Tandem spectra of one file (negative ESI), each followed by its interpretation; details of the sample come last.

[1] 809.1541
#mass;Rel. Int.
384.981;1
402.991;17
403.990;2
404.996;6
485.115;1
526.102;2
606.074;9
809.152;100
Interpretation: Best ion formula, uncertain: C25H39N4O22P2-. Elutes at 7.4 min.
Possible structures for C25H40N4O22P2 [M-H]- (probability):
  24% CC(=O)NC1C(OC2C(O)C(CO)OC(OP(=O)(O)OP(=O)(O)OCC3OC(n4ccc(=O)[nH]c4=O)C(O)C3O)C2NC(C)=O)OC(CO)C(O)C1O
  18% CC(=O)NC1C(OC2C(CO)OC(OP(=O)(O)OP(=O)(O)OCC3OC(n4ccc(=O)[nH]c4=O)C(O)C3O)C(NC(C)=O)C2O)OC(CO)C(O)C1O
  58% not listed
Assigned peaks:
  606.074 C17H26N3O17P2-
  809.152 C25H39N4O22P2- (precursor)

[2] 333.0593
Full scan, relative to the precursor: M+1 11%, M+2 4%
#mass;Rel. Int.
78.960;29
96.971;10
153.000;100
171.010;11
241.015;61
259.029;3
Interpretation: Best ion formula, uncertain: C9H18O11P-. Another ion of the same compound would help confirm this. Some main peaks are unassigned, so the spectrum may be mixed. Elutes at 7.4 min.

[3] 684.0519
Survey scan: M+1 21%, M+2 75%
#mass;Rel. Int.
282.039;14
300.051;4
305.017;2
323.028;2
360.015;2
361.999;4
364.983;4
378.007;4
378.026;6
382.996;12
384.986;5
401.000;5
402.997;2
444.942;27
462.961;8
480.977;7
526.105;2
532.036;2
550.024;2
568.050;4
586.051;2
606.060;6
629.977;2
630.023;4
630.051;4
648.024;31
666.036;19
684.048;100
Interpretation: Losses from the precursor: 3 H2O to 630.023, C8H13NO5 to 480.977. Elutes at 7.3 min.

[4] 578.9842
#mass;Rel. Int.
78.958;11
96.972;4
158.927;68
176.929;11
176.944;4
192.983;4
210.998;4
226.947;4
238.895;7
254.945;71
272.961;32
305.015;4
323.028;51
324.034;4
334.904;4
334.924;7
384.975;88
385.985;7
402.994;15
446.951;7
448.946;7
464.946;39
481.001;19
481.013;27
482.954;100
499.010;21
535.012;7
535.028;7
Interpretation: Likely inorganic or metal-containing ion. This scan alone may not settle the call. Elutes at 7.4 min.

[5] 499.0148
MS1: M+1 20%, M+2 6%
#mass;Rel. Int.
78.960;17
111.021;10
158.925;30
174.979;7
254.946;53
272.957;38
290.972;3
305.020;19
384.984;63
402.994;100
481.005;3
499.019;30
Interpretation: Likely inorganic or metal-containing ion. Elutes at 7.3 min.

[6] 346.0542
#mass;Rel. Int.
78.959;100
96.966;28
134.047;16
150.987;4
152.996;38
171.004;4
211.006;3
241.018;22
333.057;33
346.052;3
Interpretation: Likely adenosine 5'-monophosphate, Nc1ncnc2c1ncn2C1OC(COP(=O)(O)O)C(O)C1O (C10H14N5O7P, [M-H]-). Class: Purine nucleotides. Elutes at 7.4 min.
Possible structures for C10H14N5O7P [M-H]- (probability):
  81% adenosine 5'-monophosphate, Nc1ncnc2c1ncn2C1OC(COP(=O)(O)O)C(O)C1O
  19% not listed
Assigned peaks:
  78.959 O3P- metaphosphate
  346.052 C10H13N5O7P- (precursor)

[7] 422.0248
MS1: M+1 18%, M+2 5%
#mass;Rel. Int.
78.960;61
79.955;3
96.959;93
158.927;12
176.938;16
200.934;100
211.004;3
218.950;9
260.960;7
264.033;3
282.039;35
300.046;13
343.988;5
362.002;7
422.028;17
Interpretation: Likely inorganic or metal-containing ion. This scan alone may not settle the call. Elutes at 7.3 min.

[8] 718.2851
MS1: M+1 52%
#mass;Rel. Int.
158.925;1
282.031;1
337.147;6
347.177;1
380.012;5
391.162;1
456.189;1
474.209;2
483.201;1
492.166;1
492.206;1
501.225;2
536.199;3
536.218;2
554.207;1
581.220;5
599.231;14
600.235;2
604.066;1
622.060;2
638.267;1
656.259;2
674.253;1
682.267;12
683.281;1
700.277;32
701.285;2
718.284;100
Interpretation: Losses from the precursor: H2O to 700.277, 2 H2O to 682.267. Formula candidates: C32H49NO15P- (94% of fragment height). Top candidate: [M-H]- of C32H50NO15P. Elutes at 7.4 min.

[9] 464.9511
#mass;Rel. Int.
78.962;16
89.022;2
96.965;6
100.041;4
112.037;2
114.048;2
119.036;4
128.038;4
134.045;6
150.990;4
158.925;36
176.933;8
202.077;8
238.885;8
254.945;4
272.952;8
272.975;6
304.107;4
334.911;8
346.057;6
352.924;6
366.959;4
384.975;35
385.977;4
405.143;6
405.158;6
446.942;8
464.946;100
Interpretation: Losses from the precursor: H2O to 446.942. Fragments with one fitting formula: 100.041 C4H6NO2-. Elutes at 7.4 min.

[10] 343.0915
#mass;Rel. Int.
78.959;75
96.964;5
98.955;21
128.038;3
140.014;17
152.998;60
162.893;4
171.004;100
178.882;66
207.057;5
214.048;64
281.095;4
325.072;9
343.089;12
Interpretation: Likely formula C10H21N2O9P ([M-H]-, ion C10H20N2O9P-). Class: Carboxylic acids and derivatives. This scan alone may not settle the call. Elutes at 7.2 min.
Possible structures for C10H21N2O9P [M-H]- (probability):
  18% NC(CCC(=O)NCCOP(=O)(O)OCC(O)CO)C(=O)O (in silico)
  3% NC(=O)CCC(NCCOP(=O)(O)OCC(O)CO)C(=O)O (in silico)
  79% not listed
Assigned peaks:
  78.959 O3P-
  171.004 C5H3N2O5-
  214.048 C5H13NO6P-
  343.089 C10H20N2O9P- (precursor)

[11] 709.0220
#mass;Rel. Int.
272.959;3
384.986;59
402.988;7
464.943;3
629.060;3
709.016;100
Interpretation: Likely formula C18H25N4O20P3 ([M-H]-, ion C18H24N4O20P3-). Elutes at 7.3 min.

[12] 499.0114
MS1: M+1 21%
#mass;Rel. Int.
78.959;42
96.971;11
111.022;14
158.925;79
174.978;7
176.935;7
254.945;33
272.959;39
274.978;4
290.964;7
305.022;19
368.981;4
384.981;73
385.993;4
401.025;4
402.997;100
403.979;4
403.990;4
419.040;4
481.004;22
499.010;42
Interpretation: Likely inorganic or metal-containing ion. Elutes at 7.4 min.

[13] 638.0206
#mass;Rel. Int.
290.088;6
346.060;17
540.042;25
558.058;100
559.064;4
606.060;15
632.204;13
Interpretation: Likely formula C15H23N5O17P2S ([M-H]-, ion C15H22N5O17P2S-). Class: Purine nucleotides. Elutes at 7.3 min.
Assigned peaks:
  540.042 C15H19N5O13PS-
  558.058 C15H21N5O14PS-

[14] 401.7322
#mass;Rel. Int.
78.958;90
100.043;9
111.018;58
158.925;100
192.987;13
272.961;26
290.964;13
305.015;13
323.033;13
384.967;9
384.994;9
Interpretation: Likely inorganic or metal-containing ion. Elutes at 7.3 min.

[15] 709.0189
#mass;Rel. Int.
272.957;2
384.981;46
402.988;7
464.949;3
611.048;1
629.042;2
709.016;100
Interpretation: Likely formula C18H25N4O20P3 ([M-H]-, ion C18H24N4O20P3-). Class: Pyrimidine nucleotides. Elutes at 7.4 min.
Possible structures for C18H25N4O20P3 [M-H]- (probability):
  28% O=c1ccn(C2OC(COP(=O)(O)OP(=O)(O)OP(=O)(O)OCC3OC(n4ccc(=O)[nH]c4=O)C(O)C3O)C(O)C2O)c(=O)[nH]1
  15% O=c1ccn(C2OC(COP(=O)(O)OC3C(COP(=O)(O)O)OC(n4ccc(=O)[nH]c4=O)C3O)C(OP(=O)(O)O)C2O)c(=O)[nH]1
  10% O=c1ccn(C2OC(COP(=O)(OCC3OC(n4ccc(=O)[nH]c4=O)C(O)C3O)OP(=O)(O)OP(=O)(O)O)C(O)C2O)c(=O)[nH]1
  6% O=c1ccn(C2OC(COP(=O)(O)OC3C(CO)OC(n4ccc(=O)[nH]c4=O)C3OP(=O)(O)OP(=O)(O)O)C(O)C2O)c(=O)[nH]1
  4% O=c1ccn(C2OC(COP(=O)(O)OP(=O)(O)OC3C(COP(=O)(O)O)OC(n4ccc(=O)[nH]c4=O)C3O)C(O)C2O)c(=O)[nH]1 (in silico)
  37% not listed

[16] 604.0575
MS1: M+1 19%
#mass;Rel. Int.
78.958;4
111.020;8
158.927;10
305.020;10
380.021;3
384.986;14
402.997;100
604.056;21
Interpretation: Likely CC(=O)NC1C(=O)C(O)C(CO)OC1OP(=O)(O)OP(=O)(O)OCC1OC(n2ccc(=O)[nH]c2=O)C(O)C1O (C17H25N3O17P2, [M-H]-). Class: Pyrimidine nucleotides. Elutes at 7.3 min.
Possible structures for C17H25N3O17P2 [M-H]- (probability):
  75% CC(=O)NC1C(=O)C(O)C(CO)OC1OP(=O)(O)OP(=O)(O)OCC1OC(n2ccc(=O)[nH]c2=O)C(O)C1O
  25% not listed
Assigned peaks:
  111.020 C4H3N2O2- (*n1ccc(=O)[nH]c1=O)
  604.056 C17H24N3O17P2- (precursor)

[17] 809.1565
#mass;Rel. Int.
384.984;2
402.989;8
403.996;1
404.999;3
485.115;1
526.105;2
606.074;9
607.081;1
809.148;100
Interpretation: Best ion formula, uncertain: C25H39N4O22P2-. Elutes at 7.3 min.
Possible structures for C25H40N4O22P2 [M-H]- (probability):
  24% CC(=O)NC1C(OC2C(O)C(CO)OC(OP(=O)(O)OP(=O)(O)OCC3OC(n4ccc(=O)[nH]c4=O)C(O)C3O)C2NC(C)=O)OC(CO)C(O)C1O
  18% CC(=O)NC1C(OC2C(CO)OC(OP(=O)(O)OP(=O)(O)OCC3OC(n4ccc(=O)[nH]c4=O)C(O)C3O)C(NC(C)=O)C2O)OC(CO)C(O)C1O
  58% not listed
Assigned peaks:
  606.074 C17H26N3O17P2-
  809.148 C25H39N4O22P2- (precursor)

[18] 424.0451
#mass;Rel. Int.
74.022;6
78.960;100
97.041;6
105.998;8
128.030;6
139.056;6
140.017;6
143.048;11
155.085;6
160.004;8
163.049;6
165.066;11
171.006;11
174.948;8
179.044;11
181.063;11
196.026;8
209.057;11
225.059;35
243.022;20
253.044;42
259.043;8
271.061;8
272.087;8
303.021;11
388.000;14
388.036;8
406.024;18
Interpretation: Fragments with one fitting formula: 97.041 C4H5N2O-. Formula candidates: C11H16N5O9P2- (91% of fragment height). Elutes at 7.4 min.

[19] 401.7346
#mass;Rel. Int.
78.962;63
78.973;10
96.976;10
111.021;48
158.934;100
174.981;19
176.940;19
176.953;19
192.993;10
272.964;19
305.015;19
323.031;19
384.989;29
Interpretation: Likely inorganic or metal-containing ion. Elutes at 7.4 min.

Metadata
Organism: Homo sapiens
Acquired on: ABI Sciex 6600 TripleTOF
This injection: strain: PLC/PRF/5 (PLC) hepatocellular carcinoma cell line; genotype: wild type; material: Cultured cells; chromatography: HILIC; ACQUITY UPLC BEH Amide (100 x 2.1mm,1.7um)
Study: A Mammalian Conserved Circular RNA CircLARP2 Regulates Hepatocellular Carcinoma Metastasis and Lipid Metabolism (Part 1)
